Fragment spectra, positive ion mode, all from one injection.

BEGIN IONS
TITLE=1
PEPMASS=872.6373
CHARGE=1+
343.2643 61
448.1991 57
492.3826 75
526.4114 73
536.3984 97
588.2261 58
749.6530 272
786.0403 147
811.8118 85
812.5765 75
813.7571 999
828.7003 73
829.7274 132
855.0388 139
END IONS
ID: Best ion formula, uncertain: C48H91NO10P+. This scan alone may not settle the call. It comes off at 62.9 min.

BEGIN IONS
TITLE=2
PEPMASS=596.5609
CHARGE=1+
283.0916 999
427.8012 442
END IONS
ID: Best ion formula, uncertain: C37H74NO4+. Another ion of the same compound would help confirm this. It comes off at 62.1 min.

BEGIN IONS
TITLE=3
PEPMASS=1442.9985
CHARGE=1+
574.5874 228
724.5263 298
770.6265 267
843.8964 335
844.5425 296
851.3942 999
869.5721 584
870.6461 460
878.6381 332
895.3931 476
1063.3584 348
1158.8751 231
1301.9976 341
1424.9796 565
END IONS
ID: Best ion formula, uncertain: C79H144NO17P2+. The selected precursor is its M+2 isotope peak. It comes off at 63.1 min.

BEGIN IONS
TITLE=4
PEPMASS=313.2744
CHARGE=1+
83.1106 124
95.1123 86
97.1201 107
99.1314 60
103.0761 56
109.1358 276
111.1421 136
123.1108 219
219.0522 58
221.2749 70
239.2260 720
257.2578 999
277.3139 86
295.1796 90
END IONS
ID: The ion is C19H37O3+. This scan alone may not settle the call. It comes off at 62.8 min.

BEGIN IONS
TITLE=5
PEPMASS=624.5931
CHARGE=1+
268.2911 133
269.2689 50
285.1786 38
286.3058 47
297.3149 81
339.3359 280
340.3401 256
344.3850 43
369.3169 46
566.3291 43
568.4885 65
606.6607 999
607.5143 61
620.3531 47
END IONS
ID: Best ion formula, uncertain: C39H78NO4+. This scan alone may not settle the call. Much of the strong signal is not assigned to this ion. It comes off at 62.6 min.

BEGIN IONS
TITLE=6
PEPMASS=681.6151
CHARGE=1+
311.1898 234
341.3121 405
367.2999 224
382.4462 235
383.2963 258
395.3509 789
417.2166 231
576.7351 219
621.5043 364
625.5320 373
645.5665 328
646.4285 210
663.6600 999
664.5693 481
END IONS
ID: Best ion formula, uncertain: C41H81N2O5+. Another ion of the same compound would help confirm this. It comes off at 62.4 min.

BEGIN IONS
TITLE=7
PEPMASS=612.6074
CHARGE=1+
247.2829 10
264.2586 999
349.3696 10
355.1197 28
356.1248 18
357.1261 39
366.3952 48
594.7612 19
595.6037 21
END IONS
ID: Best ion formula, uncertain: C42H78NO+. Another ion of the same compound would help confirm this. Much of the strong signal is not assigned to this ion. It comes off at 62.7 min.

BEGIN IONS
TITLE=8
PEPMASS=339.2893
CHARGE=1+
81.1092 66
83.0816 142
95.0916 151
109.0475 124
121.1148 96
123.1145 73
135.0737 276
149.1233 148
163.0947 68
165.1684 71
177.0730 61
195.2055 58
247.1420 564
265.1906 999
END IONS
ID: The ion is C21H39O3+. This scan alone may not settle the call. Much of the strong signal is not assigned to this ion. It comes off at 62.0 min.

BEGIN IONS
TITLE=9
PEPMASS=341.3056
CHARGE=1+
95.0856 122 C7H11+
97.1012 60 C7H13+
103.0753 13 C5H11O2+
109.1012 80 C8H13+
111.1168 36 C8H15+
121.1014 12 C9H13+
123.1167 46 C9H15+
135.1168 13 C10H15+
137.1322 21 C10H17+
149.1322 9 C11H17+
267.2693 22 C18H35O+ (C3H6O2 lost)
285.2782 111 C18H37O2+ (C3H4O lost)
324.9859 28
341.3047 999 precursor
END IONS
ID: Probably MG 18:0, C21H42O4, as [M+H-H2O]+. It comes off at 62.4 min.

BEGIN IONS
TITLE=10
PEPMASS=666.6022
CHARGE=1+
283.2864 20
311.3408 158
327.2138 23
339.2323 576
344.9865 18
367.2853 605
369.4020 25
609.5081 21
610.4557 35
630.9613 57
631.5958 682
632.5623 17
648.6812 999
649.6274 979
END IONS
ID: Best ion formula, uncertain: C41H80NO5+. This scan alone may not settle the call. Much of the strong signal is not assigned to this ion. It comes off at 62.3 min.

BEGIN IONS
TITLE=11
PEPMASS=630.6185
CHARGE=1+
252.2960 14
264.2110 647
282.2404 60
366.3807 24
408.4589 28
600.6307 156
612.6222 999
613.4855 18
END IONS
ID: The ion is C42H80NO2+. This scan alone may not settle the call. Much of the strong signal is not assigned to this ion. It comes off at 62.6 min.

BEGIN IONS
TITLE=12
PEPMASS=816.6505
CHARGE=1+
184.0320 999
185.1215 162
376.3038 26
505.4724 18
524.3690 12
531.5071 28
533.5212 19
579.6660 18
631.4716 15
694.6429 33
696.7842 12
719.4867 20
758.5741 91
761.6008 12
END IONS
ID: Best ion formula, uncertain: C46H91NO8P+. This scan alone may not settle the call. It comes off at 62.8 min.

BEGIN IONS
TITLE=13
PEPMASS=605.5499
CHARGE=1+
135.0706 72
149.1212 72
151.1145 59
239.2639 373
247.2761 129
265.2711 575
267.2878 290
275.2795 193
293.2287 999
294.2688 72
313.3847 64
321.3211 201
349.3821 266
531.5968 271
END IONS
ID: The ion is C39H73O4+. This scan alone may not settle the call. It comes off at 62.2 min.

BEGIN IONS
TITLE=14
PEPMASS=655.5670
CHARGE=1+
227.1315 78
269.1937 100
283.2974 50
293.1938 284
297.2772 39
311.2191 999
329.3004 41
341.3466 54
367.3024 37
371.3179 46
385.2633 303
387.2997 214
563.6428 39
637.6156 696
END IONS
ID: The ion is C43H75O4+. This scan alone may not settle the call. It comes off at 62.2 min.

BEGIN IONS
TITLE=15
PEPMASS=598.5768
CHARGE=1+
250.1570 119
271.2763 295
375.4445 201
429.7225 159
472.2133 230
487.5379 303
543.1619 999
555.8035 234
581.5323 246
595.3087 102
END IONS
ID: Best ion formula, uncertain: C37H76NO4+. This scan alone may not settle the call. It comes off at 62.2 min.

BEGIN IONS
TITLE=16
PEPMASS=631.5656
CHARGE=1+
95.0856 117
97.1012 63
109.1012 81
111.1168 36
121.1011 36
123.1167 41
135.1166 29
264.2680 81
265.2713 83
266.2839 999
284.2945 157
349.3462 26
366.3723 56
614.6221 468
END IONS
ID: Fragments with one fitting formula: 109.1012 C8H13+, 97.1012 C7H13+, 95.0856 C7H11+. Formula: undetermined. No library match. It comes off at 62.9 min.

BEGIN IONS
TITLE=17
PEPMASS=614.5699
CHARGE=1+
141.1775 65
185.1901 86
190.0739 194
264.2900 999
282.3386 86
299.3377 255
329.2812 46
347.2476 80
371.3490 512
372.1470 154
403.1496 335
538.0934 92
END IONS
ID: Best ion formula, uncertain: C37H76NO5+. This scan alone may not settle the call. It comes off at 62.0 min.

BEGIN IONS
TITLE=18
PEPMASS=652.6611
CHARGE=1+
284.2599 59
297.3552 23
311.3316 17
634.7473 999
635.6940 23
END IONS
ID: Best ion formula, uncertain: C42H86NO3+. Much of the strong signal is not assigned to this ion. It comes off at 63.1 min.

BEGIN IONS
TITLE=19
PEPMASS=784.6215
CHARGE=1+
184.0952 64
339.3022 168
364.2794 311
390.2795 858 C27H36NO+
392.4222 122
393.4174 31
395.3526 270 C25H47O3+
418.3637 147
421.3685 161 C27H49O3+
446.3774 999 C25H53NO3P+
474.4180 38
643.7383 60
725.6816 100
766.6809 540
END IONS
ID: Probably PE O-40:3, C45H86NO7P, as [M+H]+. It comes off at 62.2 min.

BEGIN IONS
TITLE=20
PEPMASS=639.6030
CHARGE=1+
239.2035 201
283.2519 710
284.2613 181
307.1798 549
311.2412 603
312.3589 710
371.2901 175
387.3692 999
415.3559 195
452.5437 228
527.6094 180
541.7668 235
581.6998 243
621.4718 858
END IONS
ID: Best ion formula, uncertain: C39H79N2O4+. Another ion of the same compound would help confirm this. It comes off at 62.3 min.

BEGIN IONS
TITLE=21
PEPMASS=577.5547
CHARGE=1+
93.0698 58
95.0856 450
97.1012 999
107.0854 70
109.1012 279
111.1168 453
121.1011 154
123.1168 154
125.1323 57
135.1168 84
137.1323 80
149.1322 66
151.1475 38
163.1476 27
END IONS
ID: Tentative formulas, best first: C38H73O3+, score 0.85. Assuming C38H73O3+: assigned ions: 149.1322 C11H17+, 137.1323 C10H17+, 135.1168 C10H15+, 125.1323 C9H17+, 123.1168 C9H15+, 121.1011 C9H13+, 111.1168 C8H15+, 109.1012 C8H13+, 107.0854 C8H11+, 97.1012 C7H13+, 95.0856 C7H11+, 93.0698 C7H9+. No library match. It comes off at 63.4 min.

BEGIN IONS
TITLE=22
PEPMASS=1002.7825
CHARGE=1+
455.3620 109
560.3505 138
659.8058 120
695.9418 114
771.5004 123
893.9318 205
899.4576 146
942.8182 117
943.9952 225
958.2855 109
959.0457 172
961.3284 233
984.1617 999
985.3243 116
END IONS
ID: Best ion formula, uncertain: C56H108NO13+. This scan alone may not settle the call. It comes off at 63.1 min.

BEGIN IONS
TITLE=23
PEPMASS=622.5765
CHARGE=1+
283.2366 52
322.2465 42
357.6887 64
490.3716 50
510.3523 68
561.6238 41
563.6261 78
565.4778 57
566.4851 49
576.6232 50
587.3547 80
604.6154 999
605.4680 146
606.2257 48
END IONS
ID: Best ion formula, uncertain: C39H76NO4+. Another ion of the same compound would help confirm this. It comes off at 62.3 min.

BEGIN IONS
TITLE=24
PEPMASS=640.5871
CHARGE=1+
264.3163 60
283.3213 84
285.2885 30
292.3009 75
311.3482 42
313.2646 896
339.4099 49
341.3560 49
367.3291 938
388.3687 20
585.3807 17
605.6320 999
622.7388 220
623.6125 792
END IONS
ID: Best ion formula, uncertain: C39H78NO5+. Much of the strong signal is not assigned to this ion. It comes off at 62.1 min.

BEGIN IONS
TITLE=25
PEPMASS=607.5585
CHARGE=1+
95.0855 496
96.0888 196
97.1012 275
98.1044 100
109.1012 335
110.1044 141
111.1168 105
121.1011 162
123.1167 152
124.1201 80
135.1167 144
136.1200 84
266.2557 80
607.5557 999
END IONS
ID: Best ion formula, uncertain: C39H73O4+. It comes off at 62.4 min.

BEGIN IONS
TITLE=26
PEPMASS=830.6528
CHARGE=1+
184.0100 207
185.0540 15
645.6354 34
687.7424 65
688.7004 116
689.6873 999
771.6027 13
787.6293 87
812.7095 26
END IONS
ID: Best ion formula, uncertain: C47H91NO8P+. The selected precursor is its M+2 isotope peak. It comes off at 63.0 min.

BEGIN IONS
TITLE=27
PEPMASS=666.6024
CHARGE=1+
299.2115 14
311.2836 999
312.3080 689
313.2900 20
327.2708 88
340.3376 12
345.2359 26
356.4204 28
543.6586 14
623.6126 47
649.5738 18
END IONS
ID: Best ion formula, uncertain: C41H80NO5+. It comes off at 63.4 min.

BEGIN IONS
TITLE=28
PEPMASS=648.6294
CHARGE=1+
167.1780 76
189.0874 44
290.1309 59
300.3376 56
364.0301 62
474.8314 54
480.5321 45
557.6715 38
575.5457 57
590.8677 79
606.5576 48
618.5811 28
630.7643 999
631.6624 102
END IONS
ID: Reads as inorganic or metal-containing ion. It comes off at 62.6 min.

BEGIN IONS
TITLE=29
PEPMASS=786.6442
184.1129 999 C13H14N+
407.3043 140
421.4160 69 C27H53N2O+
444.4347 34
502.1347 70
622.6357 36
626.5411 69
642.8293 32
672.0042 34
711.5435 26
727.3948 126
759.8468 44
768.6476 92
786.6455 338 precursor
END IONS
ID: Best ion formula, uncertain: C44H89N3O6P+. This scan alone may not settle the call. It comes off at 63.2 min.

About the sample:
Sample origin: Homo sapiens
MS platform: LTQ Orbitrap Velos
Run details: extract: MPLEx chloroform/methanol, organic phase (lipids); method: lipidomics LC-MS/MS, positive mode, C18 column, LTQ Orbitrap Velos; time: 48 h; material: cultured lung cells, lipid extract; treatment: mock infection; strain: Calu-3
Data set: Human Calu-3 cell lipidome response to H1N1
Tags: omics, lipidomics, H7N9
